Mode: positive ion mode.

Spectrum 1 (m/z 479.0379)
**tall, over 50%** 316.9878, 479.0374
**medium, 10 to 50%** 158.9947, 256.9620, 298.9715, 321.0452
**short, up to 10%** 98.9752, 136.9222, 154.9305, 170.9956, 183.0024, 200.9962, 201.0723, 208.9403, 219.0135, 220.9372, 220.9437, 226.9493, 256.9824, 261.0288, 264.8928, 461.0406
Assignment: Tentative composition C22H20ClO6S2+. Eluted at 0.9 min.
Peak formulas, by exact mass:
  98.9752: H3O4S+
  170.9956: C3H7O6S+
  183.0024: C9H8ClS+
  201.0723: C13H13S+
  219.0135: C8H11O3S2+
  479.0374: C22H20ClO6S2+ precursor

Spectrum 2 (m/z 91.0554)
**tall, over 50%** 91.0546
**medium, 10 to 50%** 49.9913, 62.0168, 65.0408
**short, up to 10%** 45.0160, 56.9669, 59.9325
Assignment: Tentative composition C7H7+. Eluted at 2.2 min.

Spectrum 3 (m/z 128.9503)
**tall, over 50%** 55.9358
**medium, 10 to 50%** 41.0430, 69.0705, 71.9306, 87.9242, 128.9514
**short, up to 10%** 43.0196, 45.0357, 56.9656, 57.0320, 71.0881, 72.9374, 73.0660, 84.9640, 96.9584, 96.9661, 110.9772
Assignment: Reads as inorganic or metal-containing ion. Eluted at 0.9 min.

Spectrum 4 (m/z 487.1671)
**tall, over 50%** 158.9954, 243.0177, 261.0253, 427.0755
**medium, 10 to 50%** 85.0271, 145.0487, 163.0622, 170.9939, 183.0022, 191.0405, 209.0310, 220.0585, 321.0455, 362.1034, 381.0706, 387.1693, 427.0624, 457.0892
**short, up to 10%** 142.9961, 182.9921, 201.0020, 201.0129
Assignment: Ion formula C18H31O15+; adduct and structure open. A better scan would help confirm this. Eluted at 0.7 min.

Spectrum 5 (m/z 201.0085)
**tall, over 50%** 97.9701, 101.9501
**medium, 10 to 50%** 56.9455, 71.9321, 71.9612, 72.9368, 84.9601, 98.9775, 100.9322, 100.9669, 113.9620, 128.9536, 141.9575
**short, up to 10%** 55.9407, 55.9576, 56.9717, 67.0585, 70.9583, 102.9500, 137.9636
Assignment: Reads as inorganic or metal-containing ion. Eluted at 1.4 min.

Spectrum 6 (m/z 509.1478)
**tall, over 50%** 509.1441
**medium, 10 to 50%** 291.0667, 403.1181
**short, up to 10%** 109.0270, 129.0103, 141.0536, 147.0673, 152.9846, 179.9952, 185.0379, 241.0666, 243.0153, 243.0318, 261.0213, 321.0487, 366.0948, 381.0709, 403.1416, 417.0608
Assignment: C18H30NaO15+; most likely C18H30O15 as [M+Na]+. No structure assigned. Eluted at 0.7 min.
Peak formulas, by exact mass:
  243.0153: C9H7O8+
  261.0213: C7H10NaO9+
  291.0667: C9H16NaO9+
  403.1181: C15H24NaO11+ (loss of C3H6O4)
  403.1416: C14H27O13+ (loss of C4H3NaO2)
  509.1441: C18H30NaO15+ precursor

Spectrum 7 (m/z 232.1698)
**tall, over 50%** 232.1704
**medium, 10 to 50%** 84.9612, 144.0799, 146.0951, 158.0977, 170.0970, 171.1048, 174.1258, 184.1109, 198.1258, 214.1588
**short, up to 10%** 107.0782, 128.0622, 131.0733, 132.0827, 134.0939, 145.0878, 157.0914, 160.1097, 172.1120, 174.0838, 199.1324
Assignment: C15H22NO+; most likely C15H21NO as [M+H]+. No structure assigned. Eluted at 3.2 min.
Peak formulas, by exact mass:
  144.0799: C10H10N+ (loss of C5H12O)
  146.0951: C10H12N+ (loss of C5H10O)
  158.0977: C11H12N+ (loss of C4H10O)
  170.0970: C12H12N+ (loss of C3H10O)
  172.1120: C12H14N+ (loss of C3H8O)
  184.1109: C13H14N+ (loss of C2H8O)
  214.1588: C15H20N+ (loss of H2O)
  232.1704: C15H22NO+ precursor

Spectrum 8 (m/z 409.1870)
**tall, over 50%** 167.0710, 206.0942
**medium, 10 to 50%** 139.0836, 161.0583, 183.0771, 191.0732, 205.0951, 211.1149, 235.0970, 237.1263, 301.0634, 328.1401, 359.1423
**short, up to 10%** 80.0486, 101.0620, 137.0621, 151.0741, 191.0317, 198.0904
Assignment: Candidate ion formulas, none certain: C22H25N4O4+, score 0.16. Eluted at 3.4 min.

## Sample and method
Source given for the study: unidentified soil organisms
Mass spectrometer: TripleTOF 5600
Study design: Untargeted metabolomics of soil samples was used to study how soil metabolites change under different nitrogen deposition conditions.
Material: soil
Method: positive mode, TripleTOF 5600
Study: Nitrogen deposition soil samples
